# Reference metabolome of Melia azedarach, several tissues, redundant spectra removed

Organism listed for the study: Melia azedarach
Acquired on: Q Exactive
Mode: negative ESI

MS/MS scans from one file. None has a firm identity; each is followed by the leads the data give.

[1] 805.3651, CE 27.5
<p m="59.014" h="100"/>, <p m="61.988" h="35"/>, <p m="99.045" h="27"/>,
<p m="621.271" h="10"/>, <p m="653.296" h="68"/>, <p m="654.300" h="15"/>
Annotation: Low-mass fragments fit 99.045 C5H7O2-, 59.014 C2H3O2-.

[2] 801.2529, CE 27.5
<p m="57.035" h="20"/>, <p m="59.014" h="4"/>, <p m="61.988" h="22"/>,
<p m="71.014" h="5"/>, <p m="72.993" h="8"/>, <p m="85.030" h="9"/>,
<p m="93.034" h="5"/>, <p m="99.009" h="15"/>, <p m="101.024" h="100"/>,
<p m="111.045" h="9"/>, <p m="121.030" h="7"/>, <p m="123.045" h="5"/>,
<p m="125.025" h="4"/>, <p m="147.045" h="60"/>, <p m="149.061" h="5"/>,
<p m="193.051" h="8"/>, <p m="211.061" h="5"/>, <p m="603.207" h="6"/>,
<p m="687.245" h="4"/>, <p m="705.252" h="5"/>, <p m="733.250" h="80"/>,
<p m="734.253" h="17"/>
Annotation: Low-mass fragments fit 123.045 C7H7O2-, 111.045 C6H7O2-, 101.024 C4H5O3-, 99.009 C4H3O3-, 85.030 C4H5O2-, 72.993 C2HO3-, 71.014 C3H3O2-, 57.035 C3H5O-.

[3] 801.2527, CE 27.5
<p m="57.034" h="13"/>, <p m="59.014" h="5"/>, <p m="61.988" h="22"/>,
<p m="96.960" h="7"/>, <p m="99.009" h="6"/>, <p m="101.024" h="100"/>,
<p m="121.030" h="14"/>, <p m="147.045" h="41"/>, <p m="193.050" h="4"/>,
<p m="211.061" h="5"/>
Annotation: Low-mass fragments fit 101.024 C4H5O3-, 99.009 C4H3O3-, 59.014 C2H3O2-, 57.034 C3H5O-.

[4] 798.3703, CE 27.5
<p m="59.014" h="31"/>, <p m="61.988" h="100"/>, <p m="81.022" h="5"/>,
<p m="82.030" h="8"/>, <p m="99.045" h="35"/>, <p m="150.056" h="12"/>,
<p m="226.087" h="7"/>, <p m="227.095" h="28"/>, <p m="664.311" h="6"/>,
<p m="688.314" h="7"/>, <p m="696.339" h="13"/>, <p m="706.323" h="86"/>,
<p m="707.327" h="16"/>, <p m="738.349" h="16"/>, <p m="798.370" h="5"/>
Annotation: Mass differences fit C2H4O2 to 738.349. Low-mass fragments fit 99.045 C5H7O2-, 82.030 C4H4NO-, 59.014 C2H3O2-.

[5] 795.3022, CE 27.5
<p m="71.014" h="6"/> C3H3O2-, <p m="99.009" h="14"/> C4H3O3-, <p m="121.030" h="4"/> C7H5O2-,
<p m="147.045" h="100"/> C9H7O2-, <p m="735.282" h="10"/> C43H43O11- loss of C2H4O2, <p m="763.271" h="5"/>
Annotation: Best ion formula, uncertain: C45H47O13-.

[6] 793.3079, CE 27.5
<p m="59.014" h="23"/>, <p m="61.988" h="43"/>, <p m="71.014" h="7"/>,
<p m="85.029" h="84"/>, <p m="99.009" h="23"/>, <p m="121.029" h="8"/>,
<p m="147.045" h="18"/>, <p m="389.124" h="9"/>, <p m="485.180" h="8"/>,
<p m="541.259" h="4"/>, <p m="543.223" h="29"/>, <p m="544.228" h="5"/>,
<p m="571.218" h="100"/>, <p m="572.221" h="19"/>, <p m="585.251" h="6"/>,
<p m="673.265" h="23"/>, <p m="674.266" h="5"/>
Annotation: Low-mass fragments fit 99.009 C4H3O3-, 85.029 C4H5O2-, 71.014 C3H3O2-, 59.014 C2H3O2-.

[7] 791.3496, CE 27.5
<p m="59.014" h="94"/> C2H3O2-, <p m="61.988" h="100"/>, <p m="85.030" h="32"/> C4H5O2-,
<p m="96.960" h="5"/>, <p m="99.045" h="5"/> C5H7O2-, <p m="607.256" h="7"/>,
<p m="639.281" h="67"/> C35H43O11-, <p m="640.284" h="13"/>, <p m="653.296" h="4"/>
Annotation: Best ion formula, uncertain: C40H55O16-.

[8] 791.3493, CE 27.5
<p m="59.014" h="100"/> C2H3O2-, <p m="61.988" h="9"/>, <p m="96.960" h="12"/>,
<p m="99.045" h="27"/> C5H7O2-, <p m="621.270" h="10"/>, <p m="653.296" h="78"/> C36H45O11-,
<p m="654.300" h="14"/>
Annotation: Best ion formula, uncertain: C40H55O16-.

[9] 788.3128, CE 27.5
<p m="61.988" h="100"/>, <p m="99.045" h="6"/> C5H7O2-, <p m="209.118" h="7"/> C12H17O3-
Annotation: Best ion formula, uncertain: C39H50NO16-.

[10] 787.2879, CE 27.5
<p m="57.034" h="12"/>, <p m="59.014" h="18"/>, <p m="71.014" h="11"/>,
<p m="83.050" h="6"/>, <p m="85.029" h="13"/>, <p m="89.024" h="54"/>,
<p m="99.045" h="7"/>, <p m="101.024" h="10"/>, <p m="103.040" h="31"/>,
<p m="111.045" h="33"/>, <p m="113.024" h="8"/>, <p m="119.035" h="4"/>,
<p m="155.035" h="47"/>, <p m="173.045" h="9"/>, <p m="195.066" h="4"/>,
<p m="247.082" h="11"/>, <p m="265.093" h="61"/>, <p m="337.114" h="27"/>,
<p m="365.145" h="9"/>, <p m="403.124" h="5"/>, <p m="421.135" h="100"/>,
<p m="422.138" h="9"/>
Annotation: Low-mass fragments fit 113.024 C5H5O3-, 111.045 C6H7O2-, 103.040 C4H7O3-, 101.024 C4H5O3-, 99.045 C5H7O2-, 89.024 C3H5O3-, 85.029 C4H5O2-, 83.050 C5H7O-, 71.014 C3H3O2-, 59.014 C2H3O2-, 57.034 C3H5O-. Often a marker: 89.024 (lactate); isomers are possible.

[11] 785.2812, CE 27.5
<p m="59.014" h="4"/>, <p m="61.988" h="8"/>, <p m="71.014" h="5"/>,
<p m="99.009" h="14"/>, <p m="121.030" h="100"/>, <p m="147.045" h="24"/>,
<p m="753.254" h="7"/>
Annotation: Low-mass fragments fit 99.009 C4H3O3-, 71.014 C3H3O2-.

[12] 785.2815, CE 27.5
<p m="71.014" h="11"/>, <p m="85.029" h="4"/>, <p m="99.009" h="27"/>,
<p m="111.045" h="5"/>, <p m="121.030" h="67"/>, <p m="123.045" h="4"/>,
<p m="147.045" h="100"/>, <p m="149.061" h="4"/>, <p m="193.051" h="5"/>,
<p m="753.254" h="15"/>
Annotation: Low-mass fragments fit 111.045 C6H7O2-, 99.009 C4H3O3-, 71.014 C3H3O2-.

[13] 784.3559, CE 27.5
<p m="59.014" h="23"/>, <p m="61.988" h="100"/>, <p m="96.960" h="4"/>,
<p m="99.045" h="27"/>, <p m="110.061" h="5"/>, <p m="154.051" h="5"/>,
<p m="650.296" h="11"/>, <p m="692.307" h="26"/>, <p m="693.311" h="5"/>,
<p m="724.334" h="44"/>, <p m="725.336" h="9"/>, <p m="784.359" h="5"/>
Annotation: Low-mass fragments fit 154.051 C7H8NO3-, 99.045 C5H7O2-, 59.014 C2H3O2-.

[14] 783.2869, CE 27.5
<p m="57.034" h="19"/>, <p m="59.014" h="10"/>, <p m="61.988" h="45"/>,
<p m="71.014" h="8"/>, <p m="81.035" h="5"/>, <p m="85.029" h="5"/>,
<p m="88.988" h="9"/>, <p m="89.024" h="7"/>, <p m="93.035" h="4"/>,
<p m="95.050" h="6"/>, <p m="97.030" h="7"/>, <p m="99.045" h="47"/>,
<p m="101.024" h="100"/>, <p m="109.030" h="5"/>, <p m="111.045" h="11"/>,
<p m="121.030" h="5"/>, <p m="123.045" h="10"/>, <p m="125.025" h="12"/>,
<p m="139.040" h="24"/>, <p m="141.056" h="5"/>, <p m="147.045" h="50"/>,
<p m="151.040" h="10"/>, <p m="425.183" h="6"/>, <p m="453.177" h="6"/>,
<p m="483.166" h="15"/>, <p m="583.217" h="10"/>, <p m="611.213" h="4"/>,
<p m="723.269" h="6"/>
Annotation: Low-mass fragments fit 139.040 C7H7O3-, 125.025 C6H5O3-, 123.045 C7H7O2-, 111.045 C6H7O2-, 109.030 C6H5O2-, 101.024 C4H5O3-, 99.045 C5H7O2-, 97.030 C5H5O2-, 95.050 C6H7O-, 89.024 C3H5O3-, 85.029 C4H5O2-, 71.014 C3H3O2-, 59.014 C2H3O2-, 57.034 C3H5O-.

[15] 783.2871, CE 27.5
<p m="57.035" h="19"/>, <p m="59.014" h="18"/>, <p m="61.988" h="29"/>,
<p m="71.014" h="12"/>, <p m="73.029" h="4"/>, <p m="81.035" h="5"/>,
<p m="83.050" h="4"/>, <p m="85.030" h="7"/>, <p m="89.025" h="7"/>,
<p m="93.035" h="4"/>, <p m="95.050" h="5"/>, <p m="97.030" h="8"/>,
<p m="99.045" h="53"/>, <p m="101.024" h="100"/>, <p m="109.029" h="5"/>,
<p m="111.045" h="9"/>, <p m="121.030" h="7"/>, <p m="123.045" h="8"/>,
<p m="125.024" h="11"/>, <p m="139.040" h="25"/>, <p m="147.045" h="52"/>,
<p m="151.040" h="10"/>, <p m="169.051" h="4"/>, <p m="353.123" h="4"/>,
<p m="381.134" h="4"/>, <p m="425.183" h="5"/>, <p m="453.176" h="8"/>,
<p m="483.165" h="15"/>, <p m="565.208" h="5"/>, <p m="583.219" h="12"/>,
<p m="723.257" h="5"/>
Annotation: Low-mass fragments fit 139.040 C7H7O3-, 125.024 C6H5O3-, 123.045 C7H7O2-, 111.045 C6H7O2-, 109.029 C6H5O2-, 101.024 C4H5O3-, 99.045 C5H7O2-, 97.030 C5H5O2-, 95.050 C6H7O-, 89.025 C3H5O3-, 85.030 C4H5O2-, 71.014 C3H3O2-, 59.014 C2H3O2-, 57.035 C3H5O-.

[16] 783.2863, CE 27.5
<p m="59.014" h="4"/> C2H3O2-, <p m="61.988" h="14"/>, <p m="71.014" h="17"/> C3H3O2-,
<p m="72.993" h="5"/> C2HO3-, <p m="73.029" h="11"/> C3H5O2-, <p m="83.050" h="4"/> C5H7O-,
<p m="85.029" h="8"/> C4H5O2-, <p m="87.009" h="8"/> C3H3O3-, <p m="88.988" h="5"/> C2HO4-,
<p m="89.024" h="5"/> C3H5O3-, <p m="99.009" h="28"/> C4H3O3-, <p m="99.045" h="4"/> C5H7O2-,
<p m="101.024" h="7"/> C4H5O3-, <p m="111.045" h="10"/> C6H7O2-, <p m="119.035" h="100"/> C4H7O4-,
<p m="121.030" h="6"/> C7H5O2-, <p m="121.066" h="5"/> C8H9O-, <p m="123.045" h="5"/> C7H7O2-,
<p m="139.040" h="5"/> C7H7O3-, <p m="147.045" h="91"/> C9H7O2-, <p m="148.048" h="4"/>,
<p m="149.061" h="6"/> C9H9O2-, <p m="165.056" h="4"/> C9H9O3-, <p m="187.113" h="5"/> C13H15O-,
<p m="193.051" h="9"/> C10H9O4-, <p m="473.183" h="4"/> C25H29O9-, <p m="491.192" h="78"/>,
<p m="492.195" h="9"/>, <p m="751.260" h="45"/>, <p m="752.264" h="10"/>
Annotation: Best ion formula, uncertain: C40H47O16-.
